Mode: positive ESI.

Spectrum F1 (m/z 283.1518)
89.060, 4 = C4H9O2+ | 95.049, 2 = C6H7O+ | 99.044, 5 = C5H7O2+ | 102.091, 4 | 123.042, 3 = C5H8NaO2+ | 183.114, 4 | 201.044, 6 | 219.054, 3 | 243.054, 3 | 247.133, 3 | 259.027, 2 | 261.064, 4 | 265.141, 14 = C13H22NaO4+ | 283.151, 100 = C13H24NaO5+ precursor
Ion formula probably C13H24NaO5+. (p = 0.55). RT 1.8 min.

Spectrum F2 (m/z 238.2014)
59.050, 100 = C3H7O+ | 81.070, 18 = C6H9+ | 89.060, 27 = C4H9O2+ | 93.070, 20 = C7H9+ | 95.049, 22 = C6H7O+ | 99.044, 52 = C5H7O2+ | 109.065, 24 = C7H9O+ | 111.080, 28 = C7H11O+ | 117.091, 36 = C6H13O2+ | 123.080, 21 = C8H11O+ | 179.107, 20 | 193.143, 22 = C9H21O4+ | 203.107, 24 | 220.133, 21
Likely formula C11H24O4 ([M+NH4]+, ion C11H28NO4+). A better scan would help confirm this. (p = 0.73). RT 1.9 min.

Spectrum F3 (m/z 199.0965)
74.097, 18 | 93.070, 13 = C7H9+ | 95.049, 76 = C6H7O+ | 99.044, 22 = C5H7O2+ | 111.081, 13 = C7H11O+ | 123.044, 22 = C7H7O2+ | 128.951, 18 | 135.081, 29 = C9H11O+ | 140.047, 100 = C7H8O3+• | 146.961, 14 | 153.091, 15 = C9H13O2+ | 155.070, 21 = C8H11O3+ | 163.076, 29 = C10H11O2+ | 181.086, 74 = C10H13O3+
Composition C10H15O4+; not identified further. A better scan would help confirm this. (p = 0.98). RT 1.9 min.

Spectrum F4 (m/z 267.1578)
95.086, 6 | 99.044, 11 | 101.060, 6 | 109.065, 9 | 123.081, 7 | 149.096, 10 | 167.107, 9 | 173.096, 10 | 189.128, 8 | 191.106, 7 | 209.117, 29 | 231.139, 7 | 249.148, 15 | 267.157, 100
Precursor loses H2O to 249.148. Ranked ion formulas (unconfirmed): C15H23O4+, score 0.86. Under C15H23O4+: fragment formulas: 249.148 C15H21O3+, 231.139 C15H19O2+, 209.117 C12H17O3+, 191.106 C12H15O2+, 189.128 C13H17O+, 173.096 C12H13O+, 167.107 C10H15O2+, 149.096 C10H13O+, 123.081 C8H11O+, 109.065 C7H9O+, 101.060 C5H9O2+, 99.044 C5H7O2+, 95.086 C7H11+. RT 2.0 min.

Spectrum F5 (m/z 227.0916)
55.018, 5 = C3H3O+ | 73.029, 41 = C3H5O2+ | 95.049, 3 | 123.044, 11 = C7H7O2+ | 140.047, 45 = C7H8O3+• | 155.070, 92 = C8H11O3+ | 156.074, 2 | 167.070, 4 | 171.065, 3 | 173.081, 3 | 181.050, 100 = C9H9O4+ | 182.053, 3 | 209.081, 28 = C11H13O4+ | 227.092, 21 = C11H15O5+ precursor
[M+H]+ of C11H14O5, probably COc1cc(C(=O)CCO)cc(OC)c1O. Likely class: Organooxygen compounds. (p = 0.73). RT 2.0 min.
Possible structures for C11H14O5 [M+H]+ (probability): COc1cc(C(=O)CCO)cc(OC)c1O (73%) | something else (27%)

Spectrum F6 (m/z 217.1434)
55.055, 57 = C4H7+ | 57.034, 26 = C3H5O+ | 79.054, 36 = C6H7+ | 81.070, 22 = C6H9+ | 83.086, 35 = C6H11+ | 93.057, 15 | 97.101, 100 = C7H13+ | 107.086, 39 = C8H11+ | 125.096, 61 = C8H13O+ | 150.028, 31 | 156.012, 29 | 182.009, 20 | 189.996, 31 | 217.144, 95 = C11H21O4+ precursor
A weak lead: MG 8:0;O, C11H22O5, [M+H-H2O]+. (p = 0.63). RT 2.1 min.

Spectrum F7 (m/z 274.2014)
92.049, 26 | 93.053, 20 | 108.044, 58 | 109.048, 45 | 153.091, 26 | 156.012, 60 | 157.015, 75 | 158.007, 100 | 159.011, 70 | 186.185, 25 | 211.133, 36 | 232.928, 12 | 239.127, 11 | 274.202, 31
Ion formula probably C14H28NO4+. A better scan would help confirm this. Some main peaks are unassigned, so the spectrum may be mixed. RT 2.1 min.

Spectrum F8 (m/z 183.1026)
81.070, 8 = C6H9+ | 95.049, 75 = C6H7O+ | 95.086, 8 = C7H11+ | 113.964, 32 | 123.044, 100 = C7H7O2+ | 123.080, 11 = C8H11O+ | 125.060, 10 = C7H9O2+ | 131.974, 15 | 137.096, 7 = C9H13O+ | 140.047, 26 = C7H8O3+• | 141.959, 6 | 155.070, 32 = C8H11O3+ | 159.969, 8 | 165.091, 10 = C10H13O2+
Likely formula C10H14O3 ([M+H]+, ion C10H15O3+). (p = 0.78). RT 2.2 min.

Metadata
Species: Homo sapiens
Acquired on: Q Exactive
This injection: material: arm skin; extract: ethanol-water (9:1); method: C18 positive ESI, Q Exactive; clinical group: healthy
Title: Amerindians UrbanizationGradient
